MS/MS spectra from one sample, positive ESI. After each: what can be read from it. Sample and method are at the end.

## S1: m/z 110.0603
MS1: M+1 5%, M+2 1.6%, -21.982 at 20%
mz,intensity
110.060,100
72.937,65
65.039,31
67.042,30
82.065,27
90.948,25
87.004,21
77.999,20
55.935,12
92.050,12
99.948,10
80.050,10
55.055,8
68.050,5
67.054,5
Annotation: Ion formula probably C6H8NO+. Eluted at 5.2 min. Energy setting: 40.

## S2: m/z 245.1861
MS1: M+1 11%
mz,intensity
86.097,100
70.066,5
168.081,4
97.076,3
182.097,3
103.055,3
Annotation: [M+H]+ of C12H24N2O3; a weak lead is H-Leu-Ile-OH, CCC(C)C(NC(=O)C(N)CC(C)C)C(=O)O or something close to it. Class: Carboxylic acids and derivatives. Eluted at 5.0 min. Energy setting: 40.

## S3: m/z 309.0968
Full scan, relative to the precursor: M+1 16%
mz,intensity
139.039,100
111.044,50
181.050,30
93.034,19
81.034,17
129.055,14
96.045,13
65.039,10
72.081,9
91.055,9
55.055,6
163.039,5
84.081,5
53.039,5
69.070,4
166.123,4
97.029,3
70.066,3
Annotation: Ion formula probably C15H17O7+. Eluted at 4.8 min. Energy setting: 40.

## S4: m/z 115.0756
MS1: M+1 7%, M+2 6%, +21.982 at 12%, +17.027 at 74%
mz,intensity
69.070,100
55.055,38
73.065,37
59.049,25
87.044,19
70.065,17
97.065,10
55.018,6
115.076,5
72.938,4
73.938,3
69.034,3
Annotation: Precursor loses C2H4 to 87.044, C2H2O to 73.065, CH2O2 to 69.070, C2H4O2 to 55.055. Eluted at 5.3 min. Energy setting: 40.

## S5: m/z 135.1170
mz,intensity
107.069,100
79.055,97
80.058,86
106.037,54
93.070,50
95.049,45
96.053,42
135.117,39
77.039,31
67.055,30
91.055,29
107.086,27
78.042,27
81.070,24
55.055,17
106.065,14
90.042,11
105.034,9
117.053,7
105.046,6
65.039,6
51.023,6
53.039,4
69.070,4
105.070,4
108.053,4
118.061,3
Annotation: The ion is C10H15+. The spectrum may be mixed. Eluted at 5.5 min. Energy setting: 40.

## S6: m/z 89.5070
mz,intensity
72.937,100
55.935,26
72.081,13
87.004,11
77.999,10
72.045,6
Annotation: Not annotated. Eluted at 5.3 min. Energy setting: 40.

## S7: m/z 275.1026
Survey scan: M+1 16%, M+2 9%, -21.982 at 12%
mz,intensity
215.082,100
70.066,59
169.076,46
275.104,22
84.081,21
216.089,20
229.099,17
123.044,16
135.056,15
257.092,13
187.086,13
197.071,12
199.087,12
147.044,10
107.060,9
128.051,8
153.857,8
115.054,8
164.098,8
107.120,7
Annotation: Ion formula probably C14H15N2O4+. Eluted at 5.0 min. Energy setting: 40.

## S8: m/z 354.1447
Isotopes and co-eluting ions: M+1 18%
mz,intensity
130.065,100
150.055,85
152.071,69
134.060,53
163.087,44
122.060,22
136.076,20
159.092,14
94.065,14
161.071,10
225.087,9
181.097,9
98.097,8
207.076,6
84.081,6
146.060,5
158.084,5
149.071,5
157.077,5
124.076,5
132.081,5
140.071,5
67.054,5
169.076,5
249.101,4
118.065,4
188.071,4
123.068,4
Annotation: C19H20N3O4+; most likely C19H19N3O4 as [M+H]+. No structure assigned. Eluted at 5.2 min. Energy setting: 40.
Possible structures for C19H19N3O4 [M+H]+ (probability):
- Cc1ncc(CO)c(C2NC(C(=O)O)Cc3c2[nH]c2ccccc32)c1O, p=46%
- Cc1ncc(CO)c(C=NC(Cc2c[nH]c3ccccc23)C(=O)O)c1O, p=9%
- O=C(O)C1=CC(=CC=NC(Cc2c[nH]c3ccccc23)C(=O)O)CCN1, p=3%
- none of these, p=42%

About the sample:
Organism: Homo sapiens
Instrument: Thermo Fusion Tribrid Orbitrap
Run details: material: feces; extract: 80% methanol with 0.1% formic acid; chromatography: Reversed phase; BEH C18 column (2.1 × 100 mm, 1.7 µm particle size; ); treatment: defined diet
Project: Global profiling for human feces
Accession: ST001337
